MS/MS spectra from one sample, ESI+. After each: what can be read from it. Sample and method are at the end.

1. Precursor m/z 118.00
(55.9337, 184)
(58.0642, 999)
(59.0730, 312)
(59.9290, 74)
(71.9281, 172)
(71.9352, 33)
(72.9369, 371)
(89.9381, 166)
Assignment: Likely inorganic or metal-containing ion. Confidence 0.80. RT = 349 s

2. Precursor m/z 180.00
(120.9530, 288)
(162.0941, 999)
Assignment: Likely inorganic or metal-containing ion. A better scan would help confirm this. Confidence 0.78. RT = 349 s

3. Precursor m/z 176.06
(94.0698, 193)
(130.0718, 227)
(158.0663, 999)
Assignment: Likely inorganic or metal-containing ion. A better scan would help confirm this. Confidence 0.78. RT = 350 s

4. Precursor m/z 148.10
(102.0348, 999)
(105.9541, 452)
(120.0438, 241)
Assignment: Likely inorganic or metal-containing ion. A better scan would help confirm this. Confidence 0.75. RT = 350 s

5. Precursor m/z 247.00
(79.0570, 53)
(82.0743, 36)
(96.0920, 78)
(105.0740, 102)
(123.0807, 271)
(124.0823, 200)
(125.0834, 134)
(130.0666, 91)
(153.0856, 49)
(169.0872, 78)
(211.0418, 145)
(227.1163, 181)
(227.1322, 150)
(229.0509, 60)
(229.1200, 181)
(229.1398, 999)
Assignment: Likely inorganic or metal-containing ion. A better scan would help confirm this. Confidence 0.78. RT = 352 s

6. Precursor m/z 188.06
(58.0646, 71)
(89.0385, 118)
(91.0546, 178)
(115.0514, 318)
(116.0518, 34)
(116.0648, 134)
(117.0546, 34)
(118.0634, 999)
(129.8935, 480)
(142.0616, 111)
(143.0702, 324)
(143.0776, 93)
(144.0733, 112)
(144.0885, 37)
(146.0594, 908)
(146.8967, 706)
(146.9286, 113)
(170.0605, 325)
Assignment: Likely inorganic or metal-containing ion. A better scan would help confirm this. Confidence 0.78. RT = 353 s

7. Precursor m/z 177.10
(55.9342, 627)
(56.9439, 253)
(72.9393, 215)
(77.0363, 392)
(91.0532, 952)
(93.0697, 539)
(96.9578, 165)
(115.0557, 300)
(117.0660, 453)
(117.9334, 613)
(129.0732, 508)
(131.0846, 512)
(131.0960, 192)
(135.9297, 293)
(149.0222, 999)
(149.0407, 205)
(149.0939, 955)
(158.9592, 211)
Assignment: By mass alone: 117.0660 C4H9N2O2+, 93.0697 C7H9+. RT = 354 s

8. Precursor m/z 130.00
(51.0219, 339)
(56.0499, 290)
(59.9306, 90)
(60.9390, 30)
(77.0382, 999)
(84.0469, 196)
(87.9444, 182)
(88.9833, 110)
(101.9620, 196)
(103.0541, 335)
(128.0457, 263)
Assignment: Likely inorganic or metal-containing ion. A better scan would help confirm this. Confidence 0.78. RT = 354 s

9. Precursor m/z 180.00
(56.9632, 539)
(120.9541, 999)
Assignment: Likely inorganic or metal-containing ion. A better scan would help confirm this. Confidence 0.78. RT = 354 s

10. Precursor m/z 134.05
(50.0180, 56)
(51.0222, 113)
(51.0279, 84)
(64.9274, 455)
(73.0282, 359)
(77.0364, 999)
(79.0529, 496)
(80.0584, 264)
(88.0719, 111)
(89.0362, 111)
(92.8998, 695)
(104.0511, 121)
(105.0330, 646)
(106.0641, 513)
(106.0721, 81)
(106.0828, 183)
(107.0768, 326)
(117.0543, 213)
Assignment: Likely inorganic or metal-containing ion. A better scan would help confirm this. Confidence 0.78. RT = 356 s

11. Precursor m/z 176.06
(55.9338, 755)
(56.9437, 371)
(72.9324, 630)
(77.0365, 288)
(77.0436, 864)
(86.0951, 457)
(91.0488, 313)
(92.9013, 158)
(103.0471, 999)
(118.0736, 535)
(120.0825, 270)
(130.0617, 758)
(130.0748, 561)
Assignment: Likely inorganic or metal-containing ion. A better scan would help confirm this. Confidence 0.78. RT = 358 s

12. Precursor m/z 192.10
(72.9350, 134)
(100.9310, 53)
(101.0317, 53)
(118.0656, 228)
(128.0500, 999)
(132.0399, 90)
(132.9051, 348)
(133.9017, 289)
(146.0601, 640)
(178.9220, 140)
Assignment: Likely inorganic or metal-containing ion. A better scan would help confirm this. Confidence 0.78. RT = 358 s

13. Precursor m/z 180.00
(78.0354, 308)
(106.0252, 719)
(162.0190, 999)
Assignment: Likely inorganic or metal-containing ion. A better scan would help confirm this. Confidence 0.78. RT = 359 s

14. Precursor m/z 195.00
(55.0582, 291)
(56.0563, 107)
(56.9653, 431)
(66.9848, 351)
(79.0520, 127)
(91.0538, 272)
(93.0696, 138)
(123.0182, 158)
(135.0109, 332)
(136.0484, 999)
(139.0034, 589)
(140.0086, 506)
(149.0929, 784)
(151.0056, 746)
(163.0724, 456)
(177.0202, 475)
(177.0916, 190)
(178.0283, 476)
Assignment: Unassigned. RT = 365 s

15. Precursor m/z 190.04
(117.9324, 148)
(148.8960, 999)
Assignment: Likely inorganic or metal-containing ion. A better scan would help confirm this. Confidence 0.78. RT = 366 s

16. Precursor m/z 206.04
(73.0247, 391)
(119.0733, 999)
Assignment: Likely siloxane background ion. A better scan would help confirm this. Confidence 0.93. RT = 366 s

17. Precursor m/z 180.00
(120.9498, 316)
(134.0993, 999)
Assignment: Likely inorganic or metal-containing ion. A better scan would help confirm this. Confidence 0.78. RT = 367 s

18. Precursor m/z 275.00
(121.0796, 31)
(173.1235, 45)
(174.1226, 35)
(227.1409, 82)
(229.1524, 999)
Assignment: Likely inorganic or metal-containing ion. A better scan would help confirm this. Confidence 0.78. RT = 368 s

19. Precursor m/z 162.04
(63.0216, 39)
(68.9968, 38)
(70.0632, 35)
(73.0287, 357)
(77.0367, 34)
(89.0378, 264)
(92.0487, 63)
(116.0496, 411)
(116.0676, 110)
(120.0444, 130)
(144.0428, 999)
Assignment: By mass alone: 73.0287 C3H5O2+. RT = 368 s

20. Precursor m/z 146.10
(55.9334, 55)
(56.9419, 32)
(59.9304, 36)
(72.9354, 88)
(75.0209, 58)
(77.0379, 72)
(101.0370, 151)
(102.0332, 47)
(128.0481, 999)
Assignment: Likely inorganic or metal-containing ion. A better scan would help confirm this. Confidence 0.78. RT = 369 s

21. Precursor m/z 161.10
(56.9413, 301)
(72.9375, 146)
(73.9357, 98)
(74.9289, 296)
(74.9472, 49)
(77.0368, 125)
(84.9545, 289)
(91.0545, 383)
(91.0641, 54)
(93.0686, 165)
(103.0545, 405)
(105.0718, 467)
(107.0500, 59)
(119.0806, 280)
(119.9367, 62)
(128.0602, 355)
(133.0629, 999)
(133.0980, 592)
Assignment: Likely inorganic or metal-containing ion. A better scan would help confirm this. Confidence 0.78. RT = 369 s

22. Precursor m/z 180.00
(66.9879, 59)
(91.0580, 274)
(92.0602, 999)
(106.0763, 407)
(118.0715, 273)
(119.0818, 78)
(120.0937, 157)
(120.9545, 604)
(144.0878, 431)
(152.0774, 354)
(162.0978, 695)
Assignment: Likely inorganic or metal-containing ion. A better scan would help confirm this. Confidence 0.78. RT = 370 s

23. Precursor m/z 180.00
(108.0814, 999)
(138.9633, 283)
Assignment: Likely inorganic or metal-containing ion. A better scan would help confirm this. Confidence 0.78. RT = 375 s

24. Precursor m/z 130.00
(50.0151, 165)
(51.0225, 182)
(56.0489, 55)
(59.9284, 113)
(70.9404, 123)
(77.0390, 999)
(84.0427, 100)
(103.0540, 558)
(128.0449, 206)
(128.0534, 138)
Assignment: Likely inorganic or metal-containing ion. A better scan would help confirm this. Confidence 0.78. RT = 377 s

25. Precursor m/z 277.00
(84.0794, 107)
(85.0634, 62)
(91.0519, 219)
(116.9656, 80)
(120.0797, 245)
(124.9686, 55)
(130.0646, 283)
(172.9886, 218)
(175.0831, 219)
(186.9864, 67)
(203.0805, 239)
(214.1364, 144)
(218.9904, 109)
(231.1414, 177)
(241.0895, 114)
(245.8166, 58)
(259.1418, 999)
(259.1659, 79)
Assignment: Likely inorganic or metal-containing ion. A better scan would help confirm this. Confidence 0.78. RT = 380 s

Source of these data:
Organism: Mus musculus
MS platform: ABI Sciex 5600 TripleTOF
Material: serum
Treatment: none (chow diet)
Genotype: wild type
This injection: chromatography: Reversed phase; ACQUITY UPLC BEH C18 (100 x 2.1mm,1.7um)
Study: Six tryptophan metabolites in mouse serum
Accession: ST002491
